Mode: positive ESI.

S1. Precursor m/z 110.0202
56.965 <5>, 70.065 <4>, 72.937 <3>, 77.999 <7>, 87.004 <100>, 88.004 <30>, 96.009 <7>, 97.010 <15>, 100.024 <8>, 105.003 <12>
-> Probably not a sample metabolite as such: magnesium adduct ion, MgC2H4N3O+. Estimated probability 0.91. It comes off at 5.0 min.

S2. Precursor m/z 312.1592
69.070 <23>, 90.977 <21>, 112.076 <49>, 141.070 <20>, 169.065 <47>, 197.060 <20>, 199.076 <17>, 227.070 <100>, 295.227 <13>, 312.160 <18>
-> [M+H]+ of C19H21NO3; best candidate, uncertain: Piperettine, O=C(C=CC=CC=Cc1ccc2c(c1)OCO2)N1CCCCC1. Likely class: Benzodioxoles. Estimated probability 0.56. It comes off at 5.0 min.
Annotated peaks: 69.070 C5H9+; 112.076 C6H10NO+; 141.070 C11H9+; 169.065 C12H9O+; 197.060 C13H9O2+; 199.076 C13H11O2+; 227.070 C14H11O3+; 312.160 C19H22NO3+ (precursor)
Candidates for C19H21NO3 [M+H]+, with the chance of each: Piperettine, O=C(C=CC=CC=Cc1ccc2c(c1)OCO2)N1CCCCC1, p=0.56; other, p=0.44

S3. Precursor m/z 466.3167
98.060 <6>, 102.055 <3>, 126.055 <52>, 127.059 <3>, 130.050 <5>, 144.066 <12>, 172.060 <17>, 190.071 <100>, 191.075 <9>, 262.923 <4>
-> Formula candidates: C26H44NO6+ 0.70. If C26H44NO6+: fragment formulas: 190.071 C7H12NO5+, 172.060 C7H10NO4+, 144.066 C6H10NO3+, 130.050 C5H8NO3+, 126.055 C6H8NO2+, 98.060 C5H8NO+. It comes off at 5.0 min.

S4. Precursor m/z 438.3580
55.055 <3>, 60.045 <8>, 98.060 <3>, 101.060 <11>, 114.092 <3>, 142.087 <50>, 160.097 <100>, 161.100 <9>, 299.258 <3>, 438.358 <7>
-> Ion C26H48NO4+, likely [M+H]+ of C26H47NO4; structure open. Estimated probability 0.72. It comes off at 5.0 min.
Annotated peaks: 60.045 C2H6NO+; 101.060 C5H9O2+; 142.087 C7H12NO2+; 160.097 C7H14NO3+; 438.358 C26H48NO4+ (precursor)

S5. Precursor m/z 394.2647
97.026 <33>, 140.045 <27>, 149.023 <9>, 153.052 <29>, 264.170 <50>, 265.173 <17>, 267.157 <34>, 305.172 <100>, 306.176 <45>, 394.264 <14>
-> Unassigned. It comes off at 5.1 min.

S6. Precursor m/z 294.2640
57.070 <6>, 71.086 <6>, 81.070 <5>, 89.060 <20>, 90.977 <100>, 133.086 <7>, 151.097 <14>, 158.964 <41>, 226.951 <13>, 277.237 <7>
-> Ion C15H36NO4+, likely [M+NH4]+ of C15H32O4; structure open. Much of the strong signal is not assigned to this ion. It comes off at 5.1 min.

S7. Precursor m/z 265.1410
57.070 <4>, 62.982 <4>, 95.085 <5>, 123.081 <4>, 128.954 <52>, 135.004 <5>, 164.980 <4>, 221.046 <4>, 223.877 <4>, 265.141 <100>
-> Best ion formula, uncertain: C13H22NaO4+. This ion alone may not settle the call. It comes off at 5.1 min.

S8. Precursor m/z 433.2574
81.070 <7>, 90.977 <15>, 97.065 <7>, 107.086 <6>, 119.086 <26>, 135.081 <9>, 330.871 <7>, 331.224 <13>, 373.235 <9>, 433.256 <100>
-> Best ion formula, uncertain: C23H38NaO6+. This scan alone may not settle the call. Estimated probability 0.71. It comes off at 5.2 min.
Annotated peaks: 81.070 C6H9+; 97.065 C6H9O+; 107.086 C8H11+; 119.086 C9H11+; 135.081 C9H11O+; 331.224 C19H32NaO3+; 373.235 C21H34NaO4+; 433.256 C23H38NaO6+ (precursor)

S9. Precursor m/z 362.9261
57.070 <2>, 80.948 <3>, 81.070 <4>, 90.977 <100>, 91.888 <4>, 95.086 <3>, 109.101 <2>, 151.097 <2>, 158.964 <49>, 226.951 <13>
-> Probably not a sample metabolite as such: salt cluster ion, C5H5O10Na6+. Estimated probability 0.94. It comes off at 5.2 min.

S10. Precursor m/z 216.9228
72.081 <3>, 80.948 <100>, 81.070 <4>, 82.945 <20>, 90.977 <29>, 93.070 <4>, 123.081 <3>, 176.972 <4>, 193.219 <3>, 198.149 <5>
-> Probably not a sample metabolite as such: salt cluster ion, C2O2ClF3Na3+. Estimated probability 0.97. It comes off at 5.2 min.

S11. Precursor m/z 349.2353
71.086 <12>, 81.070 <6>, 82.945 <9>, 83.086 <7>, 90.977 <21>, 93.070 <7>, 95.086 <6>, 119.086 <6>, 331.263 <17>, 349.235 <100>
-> Ion C19H34NaO4+, likely [M+Na]+ of C19H34O4; structure open. This ion alone may not settle the call. Estimated probability 0.80. It comes off at 5.3 min.
Annotated peaks: 71.086 C5H11+; 81.070 C6H9+; 83.086 C6H11+; 93.070 C7H9+; 95.086 C7H11+; 119.086 C9H11+; 349.235 C19H34NaO4+ (precursor)

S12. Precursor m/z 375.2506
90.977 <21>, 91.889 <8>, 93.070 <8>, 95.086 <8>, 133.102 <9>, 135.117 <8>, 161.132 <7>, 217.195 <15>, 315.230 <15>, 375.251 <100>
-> Ion C21H36NaO4+, likely [M+Na]+ of C21H36O4; structure open. This scan alone may not settle the call. Estimated probability 0.87. It comes off at 5.3 min.
Annotated peaks: 93.070 C7H9+; 95.086 C7H11+; 133.102 C10H13+; 135.117 C10H15+; 161.132 C12H17+; 217.195 C16H25+; 315.230 C19H32NaO2+; 375.251 C21H36NaO4+ (precursor)

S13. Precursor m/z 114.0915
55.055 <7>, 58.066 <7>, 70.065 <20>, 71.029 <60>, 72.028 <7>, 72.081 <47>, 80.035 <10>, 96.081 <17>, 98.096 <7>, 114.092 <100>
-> Ion C6H12NO+, likely [M+H]+ of C6H11NO; structure open. Estimated probability 0.73. It comes off at 5.3 min.
Annotated peaks: 55.055 C4H7+; 58.066 C3H8N+; 70.065 C4H8N+; 72.081 C4H10N+; 96.081 C6H10N+; 114.092 C6H12NO+ (precursor)

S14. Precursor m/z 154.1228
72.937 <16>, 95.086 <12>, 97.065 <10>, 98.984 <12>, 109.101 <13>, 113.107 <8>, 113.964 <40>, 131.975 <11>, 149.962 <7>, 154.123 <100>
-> Best ion formula, uncertain: C9H16NO+. It comes off at 5.3 min.

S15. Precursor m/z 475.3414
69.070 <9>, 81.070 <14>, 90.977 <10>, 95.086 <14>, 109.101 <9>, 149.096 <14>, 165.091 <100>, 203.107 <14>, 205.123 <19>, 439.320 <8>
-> Ion C29H47O5+, likely [M+H]+ of C29H46O5; structure open. Likely class: Prenol lipids. Estimated probability 0.73. It comes off at 5.4 min.
Annotated peaks: 69.070 C5H9+; 81.070 C6H9+; 95.086 C7H11+; 109.101 C8H13+; 149.096 C10H13O+; 165.091 C10H13O2+; 203.107 C13H15O2+; 205.123 C13H17O2+; 439.320 C29H43O3+

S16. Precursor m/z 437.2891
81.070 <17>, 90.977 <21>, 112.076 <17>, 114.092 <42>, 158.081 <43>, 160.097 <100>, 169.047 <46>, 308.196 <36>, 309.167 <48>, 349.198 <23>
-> Fragments with one fitting formula: 160.097 C7H14NO3+, 158.081 C7H12NO3+, 114.092 C6H12NO+, 112.076 C6H10NO+, 81.070 C6H9+. It comes off at 5.4 min.

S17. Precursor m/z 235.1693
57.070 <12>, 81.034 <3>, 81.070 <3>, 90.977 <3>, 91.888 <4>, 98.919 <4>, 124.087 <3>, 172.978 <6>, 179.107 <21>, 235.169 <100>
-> Likely 3,5-Ditert-butyl-4-hydroxybenzaldehyde, CC(C)(C)c1cc(C=O)cc(C(C)(C)C)c1O (C15H22O2, [M+H]+). Estimated probability 0.81. It comes off at 5.4 min.
Annotated peaks: 57.070 C4H9+; 81.034 C5H5O+; 81.070 C6H9+; 179.107 C11H15O2+; 235.169 C15H23O2+ (precursor)
Candidates for C15H22O2 [M+H]+, with the chance of each: 3,5-Ditert-butyl-4-hydroxybenzaldehyde, CC(C)(C)c1cc(C=O)cc(C(C)(C)C)c1O, p=0.81; 3,5-Di-tert-butylsalicylaldehyde, CC(C)(C)c1cc(C=O)c(O)c(C(C)(C)C)c1, p=0.08; other, p=0.11

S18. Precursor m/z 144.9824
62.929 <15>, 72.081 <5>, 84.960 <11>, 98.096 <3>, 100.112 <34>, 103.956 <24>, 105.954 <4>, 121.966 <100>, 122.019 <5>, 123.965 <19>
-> Reads as inorganic or metal-containing ion. Estimated probability 0.80. It comes off at 5.4 min.

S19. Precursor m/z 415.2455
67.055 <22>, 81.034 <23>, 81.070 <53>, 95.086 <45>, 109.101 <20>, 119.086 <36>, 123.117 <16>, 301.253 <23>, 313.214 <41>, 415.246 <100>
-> Ion C23H36NaO5+, likely [M+Na]+ of C23H36O5; structure open. Estimated probability 0.75. It comes off at 5.4 min.
Annotated peaks: 67.055 C5H7+; 81.034 C5H5O+; 81.070 C6H9+; 95.086 C7H11+; 109.101 C8H13+; 119.086 C9H11+; 123.117 C9H15+; 301.253 C21H33O+; 313.214 C19H30NaO2+; 415.246 C23H36NaO5+ (precursor)

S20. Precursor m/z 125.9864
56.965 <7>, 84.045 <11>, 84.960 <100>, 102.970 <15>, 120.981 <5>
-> Probably not a sample metabolite as such: calcium adduct ion, CaC3H4NO2+. Estimated probability 0.65. It comes off at 5.5 min.

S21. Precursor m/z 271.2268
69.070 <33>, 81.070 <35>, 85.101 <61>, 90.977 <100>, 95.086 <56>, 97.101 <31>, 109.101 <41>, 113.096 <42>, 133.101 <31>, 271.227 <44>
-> Ion C16H31O3+, likely [M+H]+ of C16H30O3; structure open. Likely class: Fatty Acyls. Estimated probability 0.92. It comes off at 5.5 min.
Annotated peaks: 69.070 C5H9+; 81.070 C6H9+; 85.101 C6H13+; 95.086 C7H11+; 97.101 C7H13+; 109.101 C8H13+; 113.096 C7H13O+; 133.101 C10H13+; 271.227 C16H31O3+ (precursor)
Candidates for C16H30O3 [M+H]+, with the chance of each: 10-keto palmitic acid, CCCCCCC(=O)CCCCCCCCC(=O)O, p=0.30; other, p=0.70

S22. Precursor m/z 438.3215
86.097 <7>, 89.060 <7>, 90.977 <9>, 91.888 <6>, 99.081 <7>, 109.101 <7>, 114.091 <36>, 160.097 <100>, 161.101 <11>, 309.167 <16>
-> Best ion formula, uncertain: C25H44NO5+. Estimated probability 0.89. It comes off at 5.6 min.
Annotated peaks: 86.097 C5H12N+; 99.081 C6H11O+; 109.101 C8H13+; 114.091 C6H12NO+; 160.097 C7H14NO3+

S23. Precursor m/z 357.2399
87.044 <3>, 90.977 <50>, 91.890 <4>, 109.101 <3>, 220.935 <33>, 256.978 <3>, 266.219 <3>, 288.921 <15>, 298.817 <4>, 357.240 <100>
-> Ion formula C21H34NaO3+; adduct and structure open. This ion alone may not settle the call. It comes off at 5.6 min.

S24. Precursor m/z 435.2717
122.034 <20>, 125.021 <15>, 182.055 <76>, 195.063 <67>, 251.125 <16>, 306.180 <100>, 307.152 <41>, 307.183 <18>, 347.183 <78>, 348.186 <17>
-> Best ion formula, uncertain: C23H40NaO6+. This scan alone may not settle the call. Estimated probability 0.72. It comes off at 5.6 min.
Annotated peaks: 125.021 C4H6NaO3+; 195.063 C8H12NaO4+; 251.125 C12H20NaO4+; 307.152 C15H24NaO5+; 347.183 C18H28NaO5+

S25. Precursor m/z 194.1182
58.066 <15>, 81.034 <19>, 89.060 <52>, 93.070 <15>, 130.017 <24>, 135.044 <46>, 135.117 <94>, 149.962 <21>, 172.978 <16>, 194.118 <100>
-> Best ion formula, uncertain: C11H16NO2+. This scan alone may not settle the call. Estimated probability 0.59. It comes off at 5.6 min.
Annotated peaks: 58.066 C3H8N+; 81.034 C5H5O+; 93.070 C7H9+; 135.044 C8H7O2+; 135.117 C10H15+; 194.118 C11H16NO2+ (precursor)
Candidates, with the chance of each: (3-carboxyphenyl)methyl-trimethylazanium, C[N+](C)(C)Cc1cccc(C(=O)O)c1 as [M]+, p=0.18; (4-carboxyphenyl)methyl-trimethylazanium, C[N+](C)(C)Cc1ccc(C(=O)O)cc1 as [M]+, p=0.09; 1,3-Benzodioxolylbutanamine, CCC(N)Cc1ccc2c(c1)OCO2 as [M+H]+, p=0.04; other, p=0.69

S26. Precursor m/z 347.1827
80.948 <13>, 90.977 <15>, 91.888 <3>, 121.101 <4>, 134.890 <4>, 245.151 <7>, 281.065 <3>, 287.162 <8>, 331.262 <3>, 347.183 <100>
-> Best ion formula, uncertain: C18H28NaO5+. This scan alone may not settle the call. It comes off at 5.6 min.

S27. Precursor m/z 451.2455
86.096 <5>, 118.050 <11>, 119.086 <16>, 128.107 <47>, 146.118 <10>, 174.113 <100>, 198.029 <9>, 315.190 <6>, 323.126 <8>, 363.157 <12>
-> Fragments with one fitting formula: 174.113 C8H16NO3+, 146.118 C7H16NO2+, 128.107 C7H14NO+, 119.086 C9H11+, 118.050 C4H8NO3+, 86.096 C5H12N+. It comes off at 5.6 min.

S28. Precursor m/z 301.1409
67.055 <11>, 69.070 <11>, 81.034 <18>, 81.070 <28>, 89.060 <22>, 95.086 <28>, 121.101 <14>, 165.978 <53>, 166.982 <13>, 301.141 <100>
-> Best ion formula, uncertain: C16H22NaO4+. Estimated probability 0.57. It comes off at 5.8 min.
Annotated peaks: 67.055 C5H7+; 69.070 C5H9+; 81.034 C5H5O+; 81.070 C6H9+; 95.086 C7H11+; 121.101 C9H13+; 301.141 C16H22NaO4+ (precursor)
Candidates for C16H22O4 [M+Na]+, with the chance of each: CCCCCCOc1ccc(C(=O)CCC(=O)O)cc1, p=0.14; other, p=0.86

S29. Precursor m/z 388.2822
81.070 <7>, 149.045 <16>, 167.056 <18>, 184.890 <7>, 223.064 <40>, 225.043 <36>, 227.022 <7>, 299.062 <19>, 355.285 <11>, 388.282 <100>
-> Reads as siloxane background ion. Estimated probability 0.95. It comes off at 5.8 min.

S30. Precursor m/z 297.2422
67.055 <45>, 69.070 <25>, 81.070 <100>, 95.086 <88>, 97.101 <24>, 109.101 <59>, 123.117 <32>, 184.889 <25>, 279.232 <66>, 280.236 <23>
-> Ion formula C18H33O3+; adduct and structure open. This scan alone may not settle the call. Estimated probability 0.96. It comes off at 5.8 min.
Annotated peaks: 67.055 C5H7+; 69.070 C5H9+; 81.070 C6H9+; 95.086 C7H11+; 97.101 C7H13+; 109.101 C8H13+; 123.117 C9H15+; 279.232 C18H31O2+

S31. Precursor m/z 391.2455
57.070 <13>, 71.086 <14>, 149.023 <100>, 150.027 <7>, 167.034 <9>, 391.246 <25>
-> Best ion formula, uncertain: C21H36NaO5+. This ion alone may not settle the call. Estimated probability 0.59. It comes off at 5.8 min.
Annotated peaks: 57.070 C4H9+; 71.086 C5H11+; 149.023 C8H5O3+; 167.034 C8H7O4+; 391.246 C21H36NaO5+ (precursor)

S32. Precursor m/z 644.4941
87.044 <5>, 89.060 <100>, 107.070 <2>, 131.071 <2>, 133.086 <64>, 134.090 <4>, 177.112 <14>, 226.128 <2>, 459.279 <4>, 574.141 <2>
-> Ion C32H70NO11+, likely [M+NH4]+ of C32H66O11; structure open. Likely class: Organooxygen compounds. Estimated probability 0.88. It comes off at 5.9 min.
Annotated peaks: 87.044 C4H7O2+; 89.060 C4H9O2+; 133.086 C6H13O3+; 177.112 C8H17O4+; 459.279 C20H43O11+
Candidates for C32H66O11 [M+NH4]+, with the chance of each: CCCCCCCCCCCCOCCOCCOCCOCCOCCOCCOCCOCCOCCOCCO, p=0.37; CC(C)CC(C)CC(CC(C)C)OCCOCCOCCOCCOCCOCCOCCOCCOCCOCCO, p=0.06; CCCCCCCCCCC(C)OCCOCCOCCOCCOCCOCCOCCOCCOCCOCCO (in silico), p=0.04; other, p=0.53

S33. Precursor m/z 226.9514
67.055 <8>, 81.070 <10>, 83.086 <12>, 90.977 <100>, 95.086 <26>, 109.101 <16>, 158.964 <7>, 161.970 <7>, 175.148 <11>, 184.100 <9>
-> Probably not a sample metabolite as such: salt cluster ion, C3HO4F3Na3+. Estimated probability 0.95. It comes off at 5.9 min.

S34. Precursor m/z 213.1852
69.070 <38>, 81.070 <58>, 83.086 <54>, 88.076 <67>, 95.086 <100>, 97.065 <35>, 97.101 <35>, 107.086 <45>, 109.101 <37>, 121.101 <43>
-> Ion C13H25O2+, likely [M+H]+ of C13H24O2; structure open. Estimated probability 0.86. It comes off at 5.9 min.
Annotated peaks: 69.070 C5H9+; 81.070 C6H9+; 83.086 C6H11+; 95.086 C7H11+; 97.065 C6H9O+; 97.101 C7H13+; 107.086 C8H11+; 109.101 C8H13+
